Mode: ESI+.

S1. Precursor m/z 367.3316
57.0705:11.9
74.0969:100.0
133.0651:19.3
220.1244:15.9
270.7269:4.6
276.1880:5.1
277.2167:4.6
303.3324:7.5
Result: Best ion formula, uncertain: C22H43N2O2+. RT = 5.0 min.
Peaks:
57.0705: C4H9+
74.0969: C4H12N+
133.0651: C9H9O+

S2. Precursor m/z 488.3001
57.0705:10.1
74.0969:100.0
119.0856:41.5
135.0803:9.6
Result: Candidate ion formulas, none certain: C28H42NO6+, score 0.88. Under C28H42NO6+: fragment formulas: 135.0803 C9H11O+, 119.0856 C9H11+, 74.0969 C4H12N+, 57.0705 C4H9+. RT = 5.0 min

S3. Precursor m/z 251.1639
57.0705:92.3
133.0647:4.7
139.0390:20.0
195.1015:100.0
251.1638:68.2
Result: [M+H]+ of C15H22O3, probably 3,5-Di-Tert-Butyl-4-Hydroxybenzoic Acid, CC(C)(C)c1cc(C(=O)O)cc(C(C)(C)C)c1O. RT = 5.0 min.
Peaks:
57.0705: C4H9+ (piece *C(C)(C)C)
133.0647: C9H9O+ loss of C6H14O2
139.0390: C7H7O3+ loss of C8H16
195.1015: C11H15O3+ (piece *c1cc(C(=O)O)cc(C(C)(C)C)c1O)
251.1638: precursor
Candidates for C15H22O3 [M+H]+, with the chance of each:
3,5-Di-Tert-Butyl-4-Hydroxybenzoic Acid, CC(C)(C)c1cc(C(=O)O)cc(C(C)(C)C)c1O (0.71)
not listed (0.29)

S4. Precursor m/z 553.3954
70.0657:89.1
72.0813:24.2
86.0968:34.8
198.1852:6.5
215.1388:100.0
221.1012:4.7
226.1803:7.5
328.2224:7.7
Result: Likely formula C29H52N4O6 ([M+H]+, ion C29H53N4O6+). RT = 4.9 min.
Peaks:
70.0657: C4H8N+
72.0813: C4H10N+
86.0968: C5H12N+
198.1852: C12H24NO+
215.1388: C10H19N2O3+
226.1803: C13H24NO2+

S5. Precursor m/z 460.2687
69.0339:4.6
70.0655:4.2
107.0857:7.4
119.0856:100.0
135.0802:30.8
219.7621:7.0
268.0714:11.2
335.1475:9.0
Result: Best ion formula, uncertain: C26H38NO6+. This scan alone may not settle the call. RT = 5.0 min.
Peaks:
69.0339: C4H5O+
70.0655: C4H8N+
107.0857: C8H11+
119.0856: C9H11+
135.0802: C9H11O+

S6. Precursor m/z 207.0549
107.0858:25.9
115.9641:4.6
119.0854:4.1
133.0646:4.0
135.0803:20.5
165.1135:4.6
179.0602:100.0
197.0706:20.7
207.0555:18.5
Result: Tentatively phenazine-1-carboxylic acid, O=C(O)c1cccc2nc3ccccc3nc12 or a related isomer (C13H8N2O2, [M+H-H2O]+). RT = 4.9 min.
Peaks:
179.0602: C12H7N2+ loss of CO
207.0555: precursor
Candidates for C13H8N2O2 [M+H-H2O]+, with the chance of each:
phenazine-1-carboxylic acid, O=C(O)c1cccc2nc3ccccc3nc12 (0.40)
not listed (0.60)

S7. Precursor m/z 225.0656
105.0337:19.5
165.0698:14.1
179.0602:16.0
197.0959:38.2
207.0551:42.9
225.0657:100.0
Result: [M+H]+ of C13H8N2O2, probably phenazine-1-carboxylic acid, O=C(O)c1cccc2nc3ccccc3nc12. RT = 4.9 min.
Peaks:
105.0337: C7H5O+ benzoyl
179.0602: C12H7N2+ loss of CH2O2
207.0551: C13H7N2O+ loss of H2O
225.0657: precursor
Candidates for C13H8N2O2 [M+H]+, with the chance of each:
phenazine-1-carboxylic acid, O=C(O)c1cccc2nc3ccccc3nc12 (0.83)
not listed (0.17)

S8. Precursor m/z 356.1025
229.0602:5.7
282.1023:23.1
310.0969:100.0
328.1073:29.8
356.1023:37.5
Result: [M+H]+ of C21H13N3O3, probably Pityriacitrin B, O=C(O)c1cc2c([nH]c3ccccc32)c(C(=O)c2c[nH]c3ccccc23)n1. Likely class: Harmala alkaloids. RT = 5.0 min.
Peaks:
229.0602: C12H9N2O3+ loss of C9H5N
282.1023: C19H12N3+ loss of C2H2O3
310.0969: C20H12N3O+ loss of CH2O2
356.1023: precursor
Candidates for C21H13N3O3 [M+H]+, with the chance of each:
Pityriacitrin B, O=C(O)c1cc2c([nH]c3ccccc32)c(C(=O)c2c[nH]c3ccccc23)n1 (0.74)
not listed (0.26)

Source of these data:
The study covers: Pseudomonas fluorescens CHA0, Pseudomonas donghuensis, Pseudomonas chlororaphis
Acquired on: Q Exactive HF
Study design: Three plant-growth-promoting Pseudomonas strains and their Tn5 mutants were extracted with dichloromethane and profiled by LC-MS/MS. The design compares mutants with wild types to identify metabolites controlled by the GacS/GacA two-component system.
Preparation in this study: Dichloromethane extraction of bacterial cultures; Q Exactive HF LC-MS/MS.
Sample: extract: dichloromethane
Title: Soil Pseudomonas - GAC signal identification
